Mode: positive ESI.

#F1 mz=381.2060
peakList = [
    (93.0689,8.5,"C7H9+"),
    (107.0856,10.0,"C8H11+"),
    (135.1164,38.9,"C10H15+"),
    (136.1204,7.1),
    (175.0401,9.4),
    (203.0338,54.4,"C11H7O4+"),
    (217.0491,27.1,"C12H9O4+"),
    (247.0956,26.1,"C14H15O4+"),
    (259.0967,78.2,"C15H15O4+"),
    (260.1012,15.8),
    (273.1128,26.9,"C16H17O4+"),
    (283.0972,8.4,"C17H15O4+"),
    (287.1255,12.0),
    (297.1127,10.1,"C18H17O4+"),
    (313.1432,14.8,"C19H21O4+"),
    (325.1470,14.7),
    (339.1592,48.7,"C21H23O4+"),
    (381.2076,100.0,"C24H29O4+ (precursor)")
]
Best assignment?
Likely formula C24H28O4 ([M+H]+, ion C24H29O4+). Retention 8.5 min.
Chance of each structure for C24H28O4 [M+H]+: Kinocoumarin, C=CC(C)(C)C1=Cc2c(c(C(C)(C)C=C)c3oc(=O)ccc3c2O)OC1(C)C 0.09; Clausarin, C=CC(C)(C)c1cc2c(O)c3c(c(C(C)(C)C=C)c2oc1=O)OC(C)(C)C=C3 0.06; not listed 0.85

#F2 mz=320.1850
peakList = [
    (85.0647,17.2,"C5H9O+"),
    (86.0696,2.1),
    (116.0465,3.1),
    (134.0601,100.0,"C8H8NO+"),
    (135.0633,5.8),
    (145.1017,4.6,"C11H13+"),
    (169.1232,21.4),
    (170.1235,3.7),
    (200.0789,2.2),
    (201.1693,2.2),
    (218.1168,60.7,"C13H16NO2+"),
    (219.1194,8.4),
    (281.0750,7.7)
]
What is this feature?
Tentative composition C18H26NO4+. Retention 8.5 min.

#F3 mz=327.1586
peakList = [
    (155.0825,6.1),
    (183.0792,4.9),
    (203.0325,4.8),
    (211.0732,5.0),
    (213.0558,5.5),
    (239.0701,30.2,"C15H11O3+"),
    (241.0484,7.2,"C14H9O4+"),
    (253.0904,5.7),
    (255.0614,6.6),
    (259.0974,6.3,"C15H15O4+"),
    (269.1190,5.3),
    (271.0660,4.3),
    (271.0961,30.7,"C16H15O4+"),
    (272.0993,5.1),
    (285.1126,17.7,"C17H17O4+"),
    (297.1109,22.6,"C18H17O4+"),
    (313.1751,6.4),
    (327.1583,100.0,"C20H23O4+ (precursor)")
]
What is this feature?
Likely formula C20H22O4 ([M+H]+, ion C20H23O4+). A better scan would help confirm this. Retention 8.5 min.
Chance of each structure for C20H22O4 [M+H]+: Dentatin, C=CC(C)(C)c1c2c(c(OC)c3ccc(=O)oc13)C=CC(C)(C)O2 0.22; Pulverochromenol, CC(C)=CCc1c2c(cc3c(=O)cc(CO)oc13)C=CC(C)(C)O2 0.10; not listed 0.68

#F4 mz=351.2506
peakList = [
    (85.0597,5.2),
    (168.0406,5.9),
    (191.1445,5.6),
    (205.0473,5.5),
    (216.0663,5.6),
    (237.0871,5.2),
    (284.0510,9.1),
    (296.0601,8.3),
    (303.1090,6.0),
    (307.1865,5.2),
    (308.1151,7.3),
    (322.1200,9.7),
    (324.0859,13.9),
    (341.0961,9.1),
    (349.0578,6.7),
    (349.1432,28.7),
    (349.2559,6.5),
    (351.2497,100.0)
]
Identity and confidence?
Tentative composition C19H36NaO4+. Another ion of the same compound would help confirm this. Retention 8.4 min.

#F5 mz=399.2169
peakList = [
    (173.0971,3.8),
    (187.0370,4.2),
    (189.0552,7.2,"C11H9O3+"),
    (241.0862,4.4,"C15H13O3+"),
    (257.0809,7.1,"C15H13O4+"),
    (269.0850,4.6),
    (275.0856,5.3),
    (283.0954,4.5,"C17H15O4+"),
    (295.1380,4.2),
    (313.1447,25.6,"C19H21O4+"),
    (314.1470,4.9),
    (325.1466,12.4),
    (328.1883,4.6),
    (339.1541,8.4),
    (381.2070,100.0,"C24H29O4+"),
    (382.2081,29.1),
    (397.2586,6.7),
    (399.2169,20.4,"C24H31O5+ (precursor)")
]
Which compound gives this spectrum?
Tentative composition C24H31O5+. A better scan would help confirm this. Retention 8.4 min.

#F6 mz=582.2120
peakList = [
    (258.0748,19.1,"C14H12NO4+"),
    (270.0755,31.9,"C15H12NO4+"),
    (286.0693,45.8,"C15H12NO5+"),
    (287.0780,40.9,"C15H13NO5+•"),
    (298.0722,27.4,"C16H12NO5+"),
    (299.0764,48.5,"C13H15O8+"),
    (300.0873,19.6,"C16H14NO5+"),
    (335.1597,23.4),
    (336.1638,11.9),
    (337.1174,14.5),
    (351.2497,27.1),
    (514.1515,81.2,"C29H24NO8+"),
    (515.1492,26.5,"C33H23O6+"),
    (526.1476,92.7,"C30H24NO8+"),
    (527.1512,27.6),
    (579.2094,49.9),
    (580.2076,45.8),
    (582.2093,100.0)
]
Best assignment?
Tentative composition C34H32NO8+. Retention 8.4 min.

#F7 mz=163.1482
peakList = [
    (81.0690,38.0,"C6H9+"),
    (84.9603,2.4),
    (87.0430,2.9),
    (93.0701,5.6,"C7H9+"),
    (95.0864,7.1),
    (97.0989,2.9),
    (105.0702,4.9,"C8H9+"),
    (106.0713,2.6),
    (107.0849,69.9,"C8H11+"),
    (108.0877,5.6),
    (117.0523,6.2),
    (121.1004,15.3,"C9H13+"),
    (124.0930,3.7),
    (132.0418,2.6),
    (135.1178,10.0),
    (137.0638,3.0),
    (145.0896,2.6),
    (163.1488,100.0,"C12H19+ (precursor)")
]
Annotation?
Ion formula C12H19+; adduct and structure open. A better scan would help confirm this. Retention 8.5 min.

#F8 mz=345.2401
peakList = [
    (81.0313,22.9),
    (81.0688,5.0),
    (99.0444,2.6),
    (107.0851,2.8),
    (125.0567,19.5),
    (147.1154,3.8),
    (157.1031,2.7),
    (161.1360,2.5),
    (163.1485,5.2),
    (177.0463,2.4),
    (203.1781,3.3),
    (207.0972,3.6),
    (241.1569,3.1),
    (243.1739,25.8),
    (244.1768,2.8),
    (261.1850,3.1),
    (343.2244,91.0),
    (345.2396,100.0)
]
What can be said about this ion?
Likely formula C20H34O3 ([M+Na]+, ion C20H34NaO3+). Retention 8.5 min.

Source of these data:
Organism: Citrus sinensis
Acquired on: maXis 4G
Preparation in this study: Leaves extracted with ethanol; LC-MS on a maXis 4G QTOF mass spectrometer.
Method: maXis 4G LC-MS
Extract: ethanol
Material: leaf
Project: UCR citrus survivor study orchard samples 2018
